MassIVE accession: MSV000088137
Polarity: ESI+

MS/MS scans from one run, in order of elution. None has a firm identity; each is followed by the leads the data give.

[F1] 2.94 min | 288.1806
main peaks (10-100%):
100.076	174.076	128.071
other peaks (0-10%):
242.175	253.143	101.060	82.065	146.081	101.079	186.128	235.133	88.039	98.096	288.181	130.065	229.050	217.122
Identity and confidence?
C14H26NO5+; most likely C14H25NO5 as [M+H]+. No structure assigned. (p = 0.84)

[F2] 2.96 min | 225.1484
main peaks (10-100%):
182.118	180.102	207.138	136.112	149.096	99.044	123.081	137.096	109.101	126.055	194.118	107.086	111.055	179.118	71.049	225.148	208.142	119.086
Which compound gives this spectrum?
Neutral losses: H2O to 207.138. Tentative composition C13H21O3+. (p = 0.83)

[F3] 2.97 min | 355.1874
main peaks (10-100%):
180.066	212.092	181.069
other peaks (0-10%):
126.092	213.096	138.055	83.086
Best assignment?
Small ions: 138.055 C7H8NO2+, 126.092 C7H12NO+. Formula candidates: C17H27N2O6+ (88% of fragment height). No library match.

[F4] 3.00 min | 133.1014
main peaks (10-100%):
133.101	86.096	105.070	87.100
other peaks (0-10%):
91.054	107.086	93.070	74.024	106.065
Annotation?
Neutral losses: C2H4 to 105.070. Small ions: 107.086 C8H11+, 105.070 C8H9+, 93.070 C7H9+, 91.054 C7H7+. No formula scored well. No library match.

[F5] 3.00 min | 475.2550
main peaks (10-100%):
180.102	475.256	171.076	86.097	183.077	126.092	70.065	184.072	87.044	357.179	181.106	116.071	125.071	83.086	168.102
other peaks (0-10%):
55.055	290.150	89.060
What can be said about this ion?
Small ions: 171.076 C7H11N2O3+, 126.092 C7H12NO+, 125.071 C6H9N2O+, 116.071 C5H10NO2+, 87.044 C4H7O2+, 86.097 C5H12N+, 83.086 C6H11+, 70.065 C4H8N+. Possible markers: 70.065 (proline immonium). Formula candidates: C24H35N4O6+ (100% of fragment height). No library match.

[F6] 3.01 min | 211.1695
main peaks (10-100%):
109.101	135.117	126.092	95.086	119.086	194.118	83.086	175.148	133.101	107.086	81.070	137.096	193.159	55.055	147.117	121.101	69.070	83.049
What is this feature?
Neutral losses: H2O to 193.159, 2 H2O to 175.148. C13H23O2+; most likely C13H22O2 as [M+H]+. No structure assigned. (p = 0.81)

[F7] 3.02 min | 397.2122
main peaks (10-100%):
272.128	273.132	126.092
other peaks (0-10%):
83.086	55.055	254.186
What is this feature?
Tentative composition C23H29N2O4+. (p = 0.67)

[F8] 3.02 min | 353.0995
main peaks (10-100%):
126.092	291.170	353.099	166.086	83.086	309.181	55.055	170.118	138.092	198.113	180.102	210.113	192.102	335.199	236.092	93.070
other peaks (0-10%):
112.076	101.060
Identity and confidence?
Tentative composition C18H18NaO6+. A better scan would help confirm this. Much of the strong signal is not assigned to this ion.

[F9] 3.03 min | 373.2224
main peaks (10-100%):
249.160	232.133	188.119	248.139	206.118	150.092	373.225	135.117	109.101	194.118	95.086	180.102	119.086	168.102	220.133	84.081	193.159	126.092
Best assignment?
Neutral losses: C6H12O6 to 193.159. Small ions: 150.092 C9H12NO+, 135.117 C10H15+, 126.092 C7H12NO+, 119.086 C9H11+, 109.101 C8H13+, 95.086 C7H11+, 84.081 C5H10N+. Possible markers: 84.081 (lysine or pipecolate immonium). No formula scored well. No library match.

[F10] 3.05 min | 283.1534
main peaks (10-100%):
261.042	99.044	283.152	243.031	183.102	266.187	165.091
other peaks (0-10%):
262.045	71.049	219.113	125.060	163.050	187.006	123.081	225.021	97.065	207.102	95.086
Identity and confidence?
Tentative composition C15H23O5+. A better scan would help confirm this. Much of the strong signal is not assigned to this ion.

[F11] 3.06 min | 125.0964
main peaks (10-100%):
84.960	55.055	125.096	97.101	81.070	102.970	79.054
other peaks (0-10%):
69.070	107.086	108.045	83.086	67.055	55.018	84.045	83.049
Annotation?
Neutral losses: CO to 97.101, C2H6O to 79.054. C8H13O+; most likely C8H12O as [M+H]+. No structure assigned.

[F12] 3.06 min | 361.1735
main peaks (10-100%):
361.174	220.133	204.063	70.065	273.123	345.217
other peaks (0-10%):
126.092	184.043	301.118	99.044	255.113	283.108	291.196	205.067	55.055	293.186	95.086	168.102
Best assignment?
Small ions: 126.092 C7H12NO+, 99.044 C5H7O2+, 95.086 C7H11+, 70.065 C4H8N+, 55.055 C4H7+. Possible markers: 70.065 (proline immonium). No formula scored well. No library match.

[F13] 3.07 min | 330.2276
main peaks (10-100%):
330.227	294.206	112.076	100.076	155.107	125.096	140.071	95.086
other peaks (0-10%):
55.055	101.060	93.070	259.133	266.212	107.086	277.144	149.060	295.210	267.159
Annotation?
Neutral losses: 2 H2O to 294.206, CH2O2 + H2O to 266.212. Tentative composition C17H32NO5+. A better scan would help confirm this. (p = 0.84).
Possible structures for C17H28O5 [M+NH4]+ (probability): Arteether, CCOC1OC2OC3(C)CCC4C(C)CCC(C1C)C24OO3 (0.15); not listed (0.85)

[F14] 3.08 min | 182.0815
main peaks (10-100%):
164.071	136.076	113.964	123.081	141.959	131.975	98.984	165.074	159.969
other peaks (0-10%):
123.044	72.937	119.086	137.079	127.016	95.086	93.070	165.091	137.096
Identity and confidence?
Neutral losses: H2O to 164.071, CH2O2 to 136.076. C9H12NO3+; most likely C9H11NO3 as [M+H]+. No structure assigned. (p = 0.88)

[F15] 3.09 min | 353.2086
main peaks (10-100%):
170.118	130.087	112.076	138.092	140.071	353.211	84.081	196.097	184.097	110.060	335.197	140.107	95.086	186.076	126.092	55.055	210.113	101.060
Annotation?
Small ions: 170.118 C9H16NO2+, 140.107 C8H14NO+, 140.071 C7H10NO2+, 138.092 C8H12NO+, 130.087 C6H12NO2+, 112.076 C6H10NO+, 110.060 C6H8NO+, 84.081 C5H10N+. Possible markers: 84.081 (lysine or pipecolate immonium). Formula candidates: C18H29N2O5+ (100% of fragment height). Top candidate: [M+H]+ of C18H28N2O5. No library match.

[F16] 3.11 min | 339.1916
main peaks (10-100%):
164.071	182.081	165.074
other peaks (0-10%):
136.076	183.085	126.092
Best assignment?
Small ions: 136.076 C8H10NO+. Formula candidates: C17H27N2O5+ (81% of fragment height). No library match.

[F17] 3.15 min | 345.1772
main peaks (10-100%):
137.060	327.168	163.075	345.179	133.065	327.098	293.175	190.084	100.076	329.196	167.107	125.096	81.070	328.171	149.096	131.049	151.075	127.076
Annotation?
Neutral losses: H2O to 327.168. Small ions: 149.096 C10H13O+, 127.076 C7H11O2+, 125.096 C8H13O+, 100.076 C5H10NO+, 81.070 C6H9+. Formula candidates: C14H25N4O6+ (82% of fragment height). Top candidate: [M+H]+ of C14H24N4O6. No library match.

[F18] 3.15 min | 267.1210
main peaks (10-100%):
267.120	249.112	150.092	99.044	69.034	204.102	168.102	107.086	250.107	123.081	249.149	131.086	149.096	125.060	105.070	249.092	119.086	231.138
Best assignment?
C12H20NaO5+; most likely C12H20O5 as [M+Na]+. No structure assigned. A better scan would help confirm this. (p = 0.72)

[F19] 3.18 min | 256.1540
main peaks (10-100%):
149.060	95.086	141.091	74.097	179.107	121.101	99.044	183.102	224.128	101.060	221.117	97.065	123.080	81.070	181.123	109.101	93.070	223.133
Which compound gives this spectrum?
Neutral losses: CH4O to 224.128, H2O + NH3 to 221.117, C2H5NO2 to 181.123. The ion is C13H22NO4+. (p = 0.98)

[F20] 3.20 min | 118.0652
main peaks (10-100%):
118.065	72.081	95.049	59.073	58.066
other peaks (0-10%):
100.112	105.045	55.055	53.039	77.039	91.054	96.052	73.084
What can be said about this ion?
The ion is C8H8N+.

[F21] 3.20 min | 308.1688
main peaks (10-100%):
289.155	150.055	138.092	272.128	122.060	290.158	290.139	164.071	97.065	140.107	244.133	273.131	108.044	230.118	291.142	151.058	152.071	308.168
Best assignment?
The ion is C16H23N2O4+. The selected precursor is its M+1 isotope peak. (p = 0.92)

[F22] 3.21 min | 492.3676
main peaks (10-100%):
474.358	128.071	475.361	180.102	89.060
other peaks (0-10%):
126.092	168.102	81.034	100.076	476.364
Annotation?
Neutral losses: H2O to 474.358. Tentative composition C29H50NO5+. (p = 0.82)

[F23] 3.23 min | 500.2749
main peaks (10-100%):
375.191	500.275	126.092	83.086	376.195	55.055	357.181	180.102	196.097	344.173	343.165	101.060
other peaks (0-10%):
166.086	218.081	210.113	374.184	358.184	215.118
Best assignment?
Small ions: 126.092 C7H12NO+, 101.060 C5H9O2+, 83.086 C6H11+, 55.055 C4H7+. Formula candidates: C23H44NNaO7P+ (93% of fragment height). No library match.

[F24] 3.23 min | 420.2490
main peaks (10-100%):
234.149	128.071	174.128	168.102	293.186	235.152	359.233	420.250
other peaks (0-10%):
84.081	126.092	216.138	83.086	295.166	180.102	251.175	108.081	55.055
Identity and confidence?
Tentative composition C22H34N3O5+. (p = 0.76)

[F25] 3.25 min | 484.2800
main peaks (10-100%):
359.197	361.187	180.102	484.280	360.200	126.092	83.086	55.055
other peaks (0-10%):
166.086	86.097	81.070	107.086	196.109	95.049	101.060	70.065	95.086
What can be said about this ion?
Tentative composition C27H38N3O5+. A better scan would help confirm this. (p = 0.70).
Possible structures for C27H37N3O5 [M+H]+ (probability): CC(=O)NCCCCN(CCCNC(=O)CCc1ccc(O)cc1)C(=O)CCc1ccc(O)cc1 (0.40); not listed (0.60)
